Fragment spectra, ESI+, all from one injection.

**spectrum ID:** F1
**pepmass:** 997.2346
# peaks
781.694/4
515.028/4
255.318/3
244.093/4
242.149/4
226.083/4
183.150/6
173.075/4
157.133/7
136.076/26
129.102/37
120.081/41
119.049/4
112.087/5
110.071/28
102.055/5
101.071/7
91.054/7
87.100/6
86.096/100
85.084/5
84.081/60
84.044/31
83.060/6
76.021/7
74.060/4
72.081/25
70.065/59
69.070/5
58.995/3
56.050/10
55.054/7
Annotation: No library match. No formula scored well. By mass alone: 157.133 C8H17N2O+, 136.076 C8H10NO+, 129.102 C6H13N2O+, 120.081 C8H10N+, 110.071 C5H8N3+, 101.071 C4H9N2O+, 91.054 C7H7+, 86.096 C5H12N+, 84.081 C5H10N+, 84.044 C4H6NO+, 83.060 C4H7N2+, 72.081 C4H10N+, 70.065 C4H8N+, 56.050 C3H6N+, 55.054 C4H7+. Often a marker: 136.076 (tyrosine immonium), 120.081 (phenylalanine immonium), 110.071 (histidine immonium); isomers are possible. tR 5.9 min.

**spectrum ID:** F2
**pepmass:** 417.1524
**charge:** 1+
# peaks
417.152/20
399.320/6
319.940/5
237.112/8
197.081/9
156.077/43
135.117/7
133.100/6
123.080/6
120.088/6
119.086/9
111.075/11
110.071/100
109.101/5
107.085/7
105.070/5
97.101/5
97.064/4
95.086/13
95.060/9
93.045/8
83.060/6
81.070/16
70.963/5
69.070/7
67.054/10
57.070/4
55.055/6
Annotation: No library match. No formula scored well. By mass alone: 156.077 C6H10N3O2+, 135.117 C10H15+, 119.086 C9H11+, 110.071 C5H8N3+, 109.101 C8H13+, 107.085 C8H11+, 105.070 C8H9+, 97.101 C7H13+, 95.086 C7H11+, 95.060 C5H7N2+, 93.045 C5H5N2+, 83.060 C4H7N2+, 81.070 C6H9+, 69.070 C5H9+, 67.054 C5H7+, 55.055 C4H7+. Often a marker: 110.071 (histidine immonium); isomers are possible. tR 6.3 min.

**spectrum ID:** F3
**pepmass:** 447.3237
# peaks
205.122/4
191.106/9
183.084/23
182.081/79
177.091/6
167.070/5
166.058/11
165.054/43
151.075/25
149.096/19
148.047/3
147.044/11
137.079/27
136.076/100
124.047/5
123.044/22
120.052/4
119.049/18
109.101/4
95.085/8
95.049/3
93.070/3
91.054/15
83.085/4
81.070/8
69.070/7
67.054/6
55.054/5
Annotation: Ion formula probably C29H44NaO2+. Another ion of the same compound would help confirm this. Some main peaks are unassigned, so the spectrum may be mixed. tR 8.2 min.

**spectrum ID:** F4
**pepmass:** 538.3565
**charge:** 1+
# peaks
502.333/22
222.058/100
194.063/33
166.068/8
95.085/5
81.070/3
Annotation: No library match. Formula candidates: C30H52NO5S+ (95% of fragment height). By mass alone: 95.085 C7H11+. tR 6.9 min.

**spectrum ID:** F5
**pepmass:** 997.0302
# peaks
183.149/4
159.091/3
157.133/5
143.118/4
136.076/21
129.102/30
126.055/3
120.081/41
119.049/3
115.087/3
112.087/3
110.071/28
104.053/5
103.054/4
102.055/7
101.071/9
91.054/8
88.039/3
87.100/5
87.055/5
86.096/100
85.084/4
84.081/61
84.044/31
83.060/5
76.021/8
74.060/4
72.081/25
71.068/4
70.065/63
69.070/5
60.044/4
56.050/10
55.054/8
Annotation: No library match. No formula scored well. By mass alone: 136.076 C8H10NO+, 129.102 C6H13N2O+, 120.081 C8H10N+, 110.071 C5H8N3+, 102.055 C4H8NO2+, 101.071 C4H9N2O+, 91.054 C7H7+, 87.055 C3H7N2O+, 86.096 C5H12N+, 84.081 C5H10N+, 84.044 C4H6NO+, 83.060 C4H7N2+, 72.081 C4H10N+, 70.065 C4H8N+, 69.070 C5H9+, 56.050 C3H6N+, 55.054 C4H7+. Often a marker: 136.076 (tyrosine immonium), 120.081 (phenylalanine immonium), 110.071 (histidine immonium); isomers are possible. tR 5.6 min.

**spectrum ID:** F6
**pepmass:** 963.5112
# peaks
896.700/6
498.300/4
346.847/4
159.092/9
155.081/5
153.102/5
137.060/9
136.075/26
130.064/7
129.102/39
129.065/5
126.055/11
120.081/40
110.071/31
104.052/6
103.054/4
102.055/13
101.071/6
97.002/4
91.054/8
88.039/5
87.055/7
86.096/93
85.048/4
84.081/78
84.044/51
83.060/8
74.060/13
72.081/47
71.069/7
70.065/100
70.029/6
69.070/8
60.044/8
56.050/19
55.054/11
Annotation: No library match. No formula scored well. By mass alone: 159.092 C10H11N2+, 136.075 C8H10NO+, 130.064 C9H8N+, 129.102 C6H13N2O+, 126.055 C6H8NO2+, 120.081 C8H10N+, 110.071 C5H8N3+, 102.055 C4H8NO2+, 101.071 C4H9N2O+, 91.054 C7H7+, 88.039 C3H6NO2+, 87.055 C3H7N2O+, 86.096 C5H12N+, 84.081 C5H10N+, 84.044 C4H6NO+, 83.060 C4H7N2+, 74.060 C3H8NO+, 72.081 C4H10N+, 70.065 C4H8N+, 70.029 C3H4NO+, 69.070 C5H9+, 60.044 C2H6NO+, 56.050 C3H6N+, 55.054 C4H7+. Often a marker: 136.075 (tyrosine immonium), 120.081 (phenylalanine immonium), 110.071 (histidine immonium); isomers are possible. tR 5.5 min.

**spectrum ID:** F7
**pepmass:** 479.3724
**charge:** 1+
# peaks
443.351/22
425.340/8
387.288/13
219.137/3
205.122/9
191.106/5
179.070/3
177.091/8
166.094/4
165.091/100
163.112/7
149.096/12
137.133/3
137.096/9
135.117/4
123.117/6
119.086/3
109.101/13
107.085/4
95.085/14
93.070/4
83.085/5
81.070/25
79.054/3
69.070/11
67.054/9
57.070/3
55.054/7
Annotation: [M+H]+ of C29H50O5; a weak lead is Cc1c(C)c2c(c(C)c1O)CCC(C)(CCCC(C)CCCC(C)(O)CCC(O)C(C)(C)O)O2 or something close to it. Class: Prenol lipids. tR 8.4 min.
Peaks:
  m/z 55.054 C4H7+
  m/z 67.054 C5H7+
  m/z 69.070 C5H9+
  m/z 81.070 C6H9+
  m/z 83.085 C6H11+
  m/z 93.070 C7H9+
  m/z 95.085 C7H11+
  m/z 107.085 C8H11+
  m/z 109.101 C8H13+
  m/z 123.117 C9H15+
  m/z 137.096 C9H13O+
  m/z 149.096 C10H13O+
  m/z 163.112 C11H15O+
  m/z 165.091 C10H13O2+
  m/z 177.091 C11H13O2+
  m/z 191.106 C12H15O2+
  m/z 205.122 C13H17O2+
  m/z 425.340 C29H45O2+ (loss of 3 H2O)
  m/z 443.351 C29H47O3+ (loss of 2 H2O)
Possible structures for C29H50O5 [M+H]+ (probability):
  Cc1c(C)c2c(c(C)c1O)CCC(C)(CCCC(C)CCCC(C)(O)CCC(O)C(C)(C)O)O2: 12%
  CCC(O)C(O)CCC(C)(O)CCCC(C)CCCC1(C)CCc2c(C)c(O)c(C)c(C)c2O1: 6%
  Cc1c(C)c2c(c(C)c1O)CCC(C)(CCCC(CO)CCCC(CO)CCCC(C)CO)O2: 4%
  other: 78%

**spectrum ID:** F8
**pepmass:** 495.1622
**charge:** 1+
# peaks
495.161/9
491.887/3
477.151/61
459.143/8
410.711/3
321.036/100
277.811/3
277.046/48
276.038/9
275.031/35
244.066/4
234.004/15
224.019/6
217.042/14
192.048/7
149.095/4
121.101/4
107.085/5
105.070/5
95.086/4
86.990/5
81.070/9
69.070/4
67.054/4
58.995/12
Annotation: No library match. Formula candidates: C23H31N2O6S2+ (93% of fragment height). Losses from the precursor: H2O to 477.151. By mass alone: 105.070 C8H9+, 81.070 C6H9+. tR 6.0 min.

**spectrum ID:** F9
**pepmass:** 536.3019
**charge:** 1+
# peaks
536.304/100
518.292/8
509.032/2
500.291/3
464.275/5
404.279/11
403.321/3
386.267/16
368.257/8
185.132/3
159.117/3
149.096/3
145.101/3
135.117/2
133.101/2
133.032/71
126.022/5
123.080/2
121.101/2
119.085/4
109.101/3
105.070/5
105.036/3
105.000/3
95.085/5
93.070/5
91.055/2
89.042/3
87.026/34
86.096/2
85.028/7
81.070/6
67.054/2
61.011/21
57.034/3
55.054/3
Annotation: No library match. Formula candidates: C29H46NO6S+ (96% of fragment height). Assuming C29H46NO6S+: fragments: 518.292 C29H44NO5S+, 404.279 C24H38NO4+, 386.267 C24H36NO3+, 368.257 C24H34NO2+, 185.132 C14H17+, 159.117 C12H15+, 149.096 C10H13O+, 133.032 C5H9O2S+, 126.022 C2H8NO3S+, 119.085 C9H11+, 109.101 C8H13+, 105.070 C8H9+, 105.036 C4H9OS+, 105.000 C3H5O2S+, 95.085 C7H11+, 93.070 C7H9+, 89.042 C4H9S+, 87.026 C4H7S+, 85.028 C4H5O2+, 81.070 C6H9+, 61.011 C2H5S+. Losses from the precursor: H2O to 518.292. tR 5.6 min.

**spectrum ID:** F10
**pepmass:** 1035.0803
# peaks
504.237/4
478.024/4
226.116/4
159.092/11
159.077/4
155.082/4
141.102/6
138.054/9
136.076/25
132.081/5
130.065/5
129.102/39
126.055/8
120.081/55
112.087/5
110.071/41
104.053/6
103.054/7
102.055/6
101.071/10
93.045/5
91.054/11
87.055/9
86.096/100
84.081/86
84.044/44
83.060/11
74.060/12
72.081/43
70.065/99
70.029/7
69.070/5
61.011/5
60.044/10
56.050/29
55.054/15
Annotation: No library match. No formula scored well. By mass alone: 159.092 C10H11N2+, 141.102 C7H13N2O+, 136.076 C8H10NO+, 129.102 C6H13N2O+, 126.055 C6H8NO2+, 120.081 C8H10N+, 110.071 C5H8N3+, 103.054 C8H7+, 102.055 C4H8NO2+, 101.071 C4H9N2O+, 91.054 C7H7+, 87.055 C3H7N2O+, 86.096 C5H12N+, 84.081 C5H10N+, 84.044 C4H6NO+, 83.060 C4H7N2+, 74.060 C3H8NO+, 72.081 C4H10N+, 70.065 C4H8N+, 70.029 C3H4NO+, 69.070 C5H9+, 60.044 C2H6NO+, 56.050 C3H6N+, 55.054 C4H7+. Often a marker: 136.076 (tyrosine immonium), 120.081 (phenylalanine immonium), 110.071 (histidine immonium); isomers are possible. tR 5.4 min.

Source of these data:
Source: Mus musculus
Acquired on: Q Exactive
Data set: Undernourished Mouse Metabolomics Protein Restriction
